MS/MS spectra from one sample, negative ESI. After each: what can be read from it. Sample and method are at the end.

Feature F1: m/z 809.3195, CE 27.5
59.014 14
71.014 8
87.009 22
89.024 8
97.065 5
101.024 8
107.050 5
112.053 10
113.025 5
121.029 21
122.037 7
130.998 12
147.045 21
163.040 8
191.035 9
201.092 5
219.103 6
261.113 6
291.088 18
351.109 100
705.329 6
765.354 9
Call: Small ions: 113.025 C5H5O3-, 107.050 C7H7O-, 89.024 C3H5O3-, 87.009 C3H3O3-, 71.014 C3H3O2-, 59.014 C2H3O2-.

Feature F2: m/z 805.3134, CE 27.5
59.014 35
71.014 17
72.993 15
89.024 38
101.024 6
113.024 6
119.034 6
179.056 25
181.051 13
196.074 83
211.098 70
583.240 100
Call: Best ion formula, uncertain: C36H53O20-.
Annotated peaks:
59.014 C2H3O2-
71.014 C3H3O2-
72.993 C2HO3-
89.024 C3H5O3-
101.024 C4H5O3-
113.024 C5H5O3-
119.034 C4H7O4-
179.056 C6H11O6-
181.051 C9H9O4-
196.074 C10H12O4-•
211.098 C11H15O4-
583.240 C28H39O13-

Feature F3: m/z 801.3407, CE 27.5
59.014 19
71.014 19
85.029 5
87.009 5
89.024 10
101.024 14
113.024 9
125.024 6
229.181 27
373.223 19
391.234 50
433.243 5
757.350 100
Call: Mass differences fit CO2 to 757.350. Small ions: 113.024 C5H5O3-, 101.024 C4H5O3-, 89.024 C3H5O3-, 71.014 C3H3O2-, 59.014 C2H3O2-.

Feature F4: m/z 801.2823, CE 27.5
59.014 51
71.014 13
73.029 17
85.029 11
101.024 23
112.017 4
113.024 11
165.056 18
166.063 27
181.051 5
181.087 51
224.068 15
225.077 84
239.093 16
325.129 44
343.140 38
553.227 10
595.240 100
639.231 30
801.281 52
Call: Likely formula C36H50O20 ([M-H]-, ion C36H49O20-).
Annotated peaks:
59.014 C2H3O2-
71.014 C3H3O2-
73.029 C3H5O2-
85.029 C4H5O2-
101.024 C4H5O3-
113.024 C5H5O3-
165.056 C9H9O3-
166.063 C9H10O3-•
181.051 C9H9O4-
181.087 C10H13O3-
225.077 C11H13O5-
239.093 C12H15O5-
325.129 C16H21O7-
343.140 C16H23O8-
595.240 C29H39O13-
639.231 C30H39O15- (loss of C6H10O5)
801.281 C36H49O20- precursor

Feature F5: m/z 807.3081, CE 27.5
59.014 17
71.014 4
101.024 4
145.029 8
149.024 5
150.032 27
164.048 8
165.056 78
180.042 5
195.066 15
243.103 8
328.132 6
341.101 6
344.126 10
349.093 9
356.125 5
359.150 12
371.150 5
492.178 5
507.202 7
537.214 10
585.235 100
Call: Best ion formula, uncertain: C39H51O18-.
Annotated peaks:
59.014 C2H3O2-
71.014 C3H3O2-
101.024 C4H5O3-
145.029 C9H5O2-
149.024 C8H5O3-
150.032 C8H6O3-•
165.056 C9H9O3-
195.066 C10H11O4-
243.103 C15H15O3-
349.093 C17H17O8-
359.150 C20H23O6-
371.150 C21H23O6-
507.202 C29H31O8-
537.214 C30H33O9-
585.235 C31H37O11-

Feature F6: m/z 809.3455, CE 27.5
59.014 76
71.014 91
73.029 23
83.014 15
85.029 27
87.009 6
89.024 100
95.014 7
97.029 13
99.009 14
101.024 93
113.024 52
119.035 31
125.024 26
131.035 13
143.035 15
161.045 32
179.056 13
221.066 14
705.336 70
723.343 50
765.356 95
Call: Likely formula C36H58O20 ([M-H]-, ion C36H57O20-). Likely class: Prenol lipids.
Annotated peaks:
59.014 C2H3O2-
71.014 C3H3O2-
73.029 C3H5O2-
83.014 C4H3O2-
85.029 C4H5O2-
87.009 C3H3O3-
89.024 C3H5O3-
95.014 C5H3O2-
97.029 C5H5O2-
99.009 C4H3O3-
101.024 C4H5O3-
113.024 C5H5O3-
119.035 C4H7O4-
125.024 C6H5O3-
131.035 C5H7O4-
143.035 C6H7O4-
161.045 C6H9O5-
179.056 C6H11O6-
221.066 C8H13O7-
705.336 C33H53O16- (loss of C3H4O4)
765.356 C35H57O18- (loss of CO2)

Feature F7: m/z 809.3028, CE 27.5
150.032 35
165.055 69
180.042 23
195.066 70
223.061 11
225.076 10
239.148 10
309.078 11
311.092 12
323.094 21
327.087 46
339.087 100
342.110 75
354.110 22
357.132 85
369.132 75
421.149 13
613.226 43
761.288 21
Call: Tentatively COc1cc(C(O)C(CO)Oc2c(OC)cc(C(O)C(CO)Oc3c(OC)cc(C4Oc5c(OC)cc(C=CCO)cc5C4CO)cc3OC)cc2OC)ccc1O or a related isomer (C42H50O16, [M-H]-).
Structure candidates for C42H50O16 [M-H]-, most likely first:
COc1cc(C(O)C(CO)Oc2c(OC)cc(C(O)C(CO)Oc3c(OC)cc(C4Oc5c(OC)cc(C=CCO)cc5C4CO)cc3OC)cc2OC)ccc1O (37%)
Phyllostadimer A, COc1cc(C(O)C2COC(c3cc(OC)c(O)c(OC)c3)C(C3COC(C(O)c4ccc(O)c(OC)c4)COC3c3cc(OC)c(O)c(OC)c3)CO2)ccc1O (10%)
COc1cc(C(O)C(CO)Oc2c(OC)cc(C3OCC4C(c5cc(OC)c(OC(CO)C(O)c6ccc(O)c(OC)c6)c(OC)c5)OCC34)cc2OC)ccc1O (3%)
something else (50%)
Annotated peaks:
150.032 C8H6O3-•
165.055 C9H9O3-
180.042 C9H8O4-•
195.066 C10H11O4-
223.061 C11H11O5-
225.076 C11H13O5-
309.078 C18H13O5-
311.092 C18H15O5-
323.094 C19H15O5-
327.087 C18H15O6-
339.087 C19H15O6-
613.226 C39H33O7- (loss of C3H16O9)

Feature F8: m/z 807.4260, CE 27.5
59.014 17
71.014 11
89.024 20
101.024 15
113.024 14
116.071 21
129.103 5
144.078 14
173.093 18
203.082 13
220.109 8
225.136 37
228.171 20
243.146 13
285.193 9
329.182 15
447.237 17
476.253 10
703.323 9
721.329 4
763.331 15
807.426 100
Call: Small ions: 144.078 C5H10N3O2-, 129.103 C6H13N2O-, 116.071 C5H10NO2-, 113.024 C5H5O3-, 101.024 C4H5O3-, 89.024 C3H5O3-, 71.014 C3H3O2-, 59.014 C2H3O2-. Possible markers: 113.024 (hexuronic acid or hexose fragment), 89.024 (lactate).

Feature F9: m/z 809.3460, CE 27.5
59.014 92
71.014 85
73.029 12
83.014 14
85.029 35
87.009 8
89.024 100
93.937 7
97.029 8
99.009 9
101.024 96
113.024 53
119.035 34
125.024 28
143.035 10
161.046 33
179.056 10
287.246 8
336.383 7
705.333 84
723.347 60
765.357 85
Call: Likely formula C36H58O20 ([M-H]-, ion C36H57O20-). Likely class: Prenol lipids.
Annotated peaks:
59.014 C2H3O2-
71.014 C3H3O2-
73.029 C3H5O2-
83.014 C4H3O2-
85.029 C4H5O2-
87.009 C3H3O3-
89.024 C3H5O3-
97.029 C5H5O2-
99.009 C4H3O3-
101.024 C4H5O3-
113.024 C5H5O3-
119.035 C4H7O4-
125.024 C6H5O3-
143.035 C6H7O4-
161.046 C6H9O5-
179.056 C6H11O6-
705.333 C33H53O16- (loss of C3H4O4)
723.347 C33H55O17- (loss of C3H2O3)
765.357 C35H57O18- (loss of CO2)

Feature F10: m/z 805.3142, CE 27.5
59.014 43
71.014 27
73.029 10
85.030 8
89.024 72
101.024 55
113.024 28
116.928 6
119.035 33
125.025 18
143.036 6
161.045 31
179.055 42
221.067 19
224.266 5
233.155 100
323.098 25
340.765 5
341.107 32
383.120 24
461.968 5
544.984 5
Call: Small ions: 125.025 C6H5O3-, 113.024 C5H5O3-, 101.024 C4H5O3-, 89.024 C3H5O3-, 85.030 C4H5O2-, 73.029 C3H5O2-, 71.014 C3H3O2-, 59.014 C2H3O2-. Possible markers: 113.024 (hexuronic acid or hexose fragment), 89.024 (lactate).

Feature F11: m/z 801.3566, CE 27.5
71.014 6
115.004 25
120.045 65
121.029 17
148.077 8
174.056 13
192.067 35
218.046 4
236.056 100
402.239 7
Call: Small ions: 120.045 C7H6NO-, 115.004 C4H3O4-, 71.014 C3H3O2-.

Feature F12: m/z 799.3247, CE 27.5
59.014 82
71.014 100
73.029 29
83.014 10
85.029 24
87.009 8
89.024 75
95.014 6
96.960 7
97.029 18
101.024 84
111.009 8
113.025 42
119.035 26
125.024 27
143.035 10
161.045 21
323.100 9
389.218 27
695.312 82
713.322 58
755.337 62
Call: Best ion formula, uncertain: C34H55O21-.
Annotated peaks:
59.014 C2H3O2-
71.014 C3H3O2-
73.029 C3H5O2-
83.014 C4H3O2-
85.029 C4H5O2-
87.009 C3H3O3-
89.024 C3H5O3-
95.014 C5H3O2-
97.029 C5H5O2-
101.024 C4H5O3-
111.009 C5H3O3-
113.025 C5H5O3-
119.035 C4H7O4-
125.024 C6H5O3-
143.035 C6H7O4-
161.045 C6H9O5-
323.100 C12H19O10-
389.218 C19H33O8-
755.337 C33H55O19- (loss of CO2)

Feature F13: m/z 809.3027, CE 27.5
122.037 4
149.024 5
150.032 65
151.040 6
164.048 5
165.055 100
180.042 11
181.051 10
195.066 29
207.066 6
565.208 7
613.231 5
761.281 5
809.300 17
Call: Tentatively COc1cc(C(O)C(CO)Oc2c(OC)cc(C3OCC4C(c5cc(OC)c(OC(CO)C(O)c6ccc(O)c(OC)c6)c(OC)c5)OCC34)cc2OC)ccc1O or a related isomer (C42H50O16, [M-H]-).
Structure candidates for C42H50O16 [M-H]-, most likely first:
COc1cc(C(O)C(CO)Oc2c(OC)cc(C3OCC4C(c5cc(OC)c(OC(CO)C(O)c6ccc(O)c(OC)c6)c(OC)c5)OCC34)cc2OC)ccc1O (17%)
COc1cc(C(O)C(CO)Oc2ccc(C(O)C(CO)Oc3c(OC)cc(C4OCC5C(c6cc(OC)c(O)c(OC)c6)OCC45)cc3OC)cc2OC)ccc1O (8%)
COc1cc(C(O)C(CO)Oc2c(OC)cc(C3OCC4C(c5cc(OC)c(OC(CO)C(O)c6cccc(O)c6OC)c(OC)c5)OCC34)cc2OC)ccc1O (3%)
something else (72%)
Annotated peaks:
149.024 C8H5O3-
150.032 C8H6O3-•
151.040 C8H7O3-
165.055 C9H9O3-
180.042 C9H8O4-•
181.051 C9H9O4-
195.066 C10H11O4-
207.066 C11H11O4-
565.208 C31H33O10-
613.231 C32H37O12- (loss of C10H12O4)
761.281 C41H45O14- (loss of CH4O2)
809.300 C42H49O16- precursor

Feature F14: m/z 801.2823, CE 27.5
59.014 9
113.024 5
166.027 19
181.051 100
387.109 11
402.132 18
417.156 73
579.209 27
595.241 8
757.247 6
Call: Tentatively Eleutheroside E, COc1cc(C2OCC3C(c4cc(OC)c(OC5OC(CO)C(O)C(O)C5O)c(OC)c4)OCC23)cc(OC)c1OC1OC(CO)C(O)C(O)C1O or a related isomer (C34H46O18, [M+CH3COO]-).
Structure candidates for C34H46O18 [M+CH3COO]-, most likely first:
Eleutheroside E, COc1cc(C2OCC3C(c4cc(OC)c(OC5OC(CO)C(O)C(O)C5O)c(OC)c4)OCC23)cc(OC)c1OC1OC(CO)C(O)C(O)C1O (52%)
something else (48%)
Annotated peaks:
59.014 C2H3O2-
113.024 C5H5O3-
166.027 C8H6O4-•
181.051 C9H9O4-
387.109 C20H19O8-
402.132 C21H22O8-•
417.156 C22H25O8-
579.209 C28H35O13-
595.241 C29H39O13-

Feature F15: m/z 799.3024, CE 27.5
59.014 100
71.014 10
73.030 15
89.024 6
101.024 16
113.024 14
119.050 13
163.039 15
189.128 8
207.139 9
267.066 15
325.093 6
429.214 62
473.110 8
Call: Best ion formula, uncertain: C37H51O19-.
Annotated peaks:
59.014 C2H3O2-
71.014 C3H3O2-
73.030 C3H5O2-
89.024 C3H5O3-
101.024 C4H5O3-
113.024 C5H5O3-
119.050 C8H7O-
163.039 C9H7O3-
189.128 C13H17O-
207.139 C13H19O2-
325.093 C15H17O8-
429.214 C21H33O9-
473.110 C23H21O11-

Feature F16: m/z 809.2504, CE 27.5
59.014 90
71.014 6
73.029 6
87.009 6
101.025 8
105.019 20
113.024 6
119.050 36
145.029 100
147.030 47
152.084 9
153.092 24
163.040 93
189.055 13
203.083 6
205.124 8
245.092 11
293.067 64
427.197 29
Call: Best ion formula, uncertain: C37H45O20-.
Annotated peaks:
59.014 C2H3O2-
71.014 C3H3O2-
73.029 C3H5O2-
87.009 C3H3O3-
101.025 C4H5O3-
105.019 C3H5O4-
113.024 C5H5O3-
119.050 C8H7O-
145.029 C9H5O2-
147.030 C5H7O5-
153.092 C9H13O2-
163.040 C9H7O3-
189.055 C11H9O3-
205.124 C13H17O2-
293.067 C14H13O7-
427.197 C21H31O9-

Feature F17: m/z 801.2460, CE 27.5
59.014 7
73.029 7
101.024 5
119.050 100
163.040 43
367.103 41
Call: Best ion formula, uncertain: C35H45O21-.
Annotated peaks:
59.014 C2H3O2-
73.029 C3H5O2-
101.024 C4H5O3-
119.050 C8H7O-
163.040 C9H7O3-
367.103 C17H19O9-

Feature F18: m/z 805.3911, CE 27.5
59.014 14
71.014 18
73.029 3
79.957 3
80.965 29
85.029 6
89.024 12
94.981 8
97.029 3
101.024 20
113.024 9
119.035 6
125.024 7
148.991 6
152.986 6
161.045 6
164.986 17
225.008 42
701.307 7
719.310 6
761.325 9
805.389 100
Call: Small ions: 125.024 C6H5O3-, 113.024 C5H5O3-, 101.024 C4H5O3-, 89.024 C3H5O3-, 85.029 C4H5O2-, 73.029 C3H5O2-, 71.014 C3H3O2-, 59.014 C2H3O2-. Possible markers: 113.024 (hexuronic acid or hexose fragment), 89.024 (lactate).

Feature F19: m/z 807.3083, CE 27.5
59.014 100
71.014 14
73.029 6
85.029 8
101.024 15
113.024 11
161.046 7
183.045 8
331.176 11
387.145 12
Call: Best ion formula, uncertain: C39H51O18-.
Annotated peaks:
59.014 C2H3O2-
71.014 C3H3O2-
73.029 C3H5O2-
85.029 C4H5O2-
101.024 C4H5O3-
113.024 C5H5O3-
161.046 C6H9O5-
183.045 C12H7O2-
387.145 C21H23O7-

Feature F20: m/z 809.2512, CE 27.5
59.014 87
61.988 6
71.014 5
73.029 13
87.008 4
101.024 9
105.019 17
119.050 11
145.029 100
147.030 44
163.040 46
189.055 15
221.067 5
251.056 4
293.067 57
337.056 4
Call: Best ion formula, uncertain: C37H45O20-.
Annotated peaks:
59.014 C2H3O2-
71.014 C3H3O2-
73.029 C3H5O2-
87.008 C3H3O3-
101.024 C4H5O3-
105.019 C3H5O4-
119.050 C8H7O-
145.029 C9H5O2-
147.030 C5H7O5-
163.040 C9H7O3-
189.055 C11H9O3-
221.067 C8H13O7-
251.056 C12H11O6-
293.067 C14H13O7-
337.056 C15H13O9-

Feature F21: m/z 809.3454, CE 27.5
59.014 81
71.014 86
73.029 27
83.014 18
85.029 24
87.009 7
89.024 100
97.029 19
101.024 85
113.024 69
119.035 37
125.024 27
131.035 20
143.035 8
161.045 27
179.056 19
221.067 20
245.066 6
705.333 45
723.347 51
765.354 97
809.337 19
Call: Likely formula C36H58O20 ([M-H]-, ion C36H57O20-).
Annotated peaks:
59.014 C2H3O2-
71.014 C3H3O2-
73.029 C3H5O2-
83.014 C4H3O2-
85.029 C4H5O2-
87.009 C3H3O3-
89.024 C3H5O3-
97.029 C5H5O2-
101.024 C4H5O3-
113.024 C5H5O3-
119.035 C4H7O4-
125.024 C6H5O3-
131.035 C5H7O4-
143.035 C6H7O4-
161.045 C6H9O5-
179.056 C6H11O6-
221.067 C8H13O7-
245.066 C10H13O7-
705.333 C33H53O16- (loss of C3H4O4)
723.347 C33H55O17- (loss of C3H2O3)
765.354 C35H57O18- (loss of CO2)
809.337 C36H57O20- precursor

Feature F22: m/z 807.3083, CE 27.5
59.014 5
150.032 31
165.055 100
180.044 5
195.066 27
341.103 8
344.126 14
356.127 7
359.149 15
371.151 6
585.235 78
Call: Best ion formula, uncertain: C39H51O18-.
Annotated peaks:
59.014 C2H3O2-
150.032 C8H6O3-•
165.055 C9H9O3-
195.066 C10H11O4-
341.103 C19H17O6-
344.126 C19H20O6-•
359.149 C20H23O6-
371.151 C21H23O6-
585.235 C31H37O11-

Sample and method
Source given for the study: Selaginella moellendorffii
Mass spectrometer: Q Exactive
Title: Reference metabolome of Selaginella moellendorffii, several tissues, redundant spectra removed
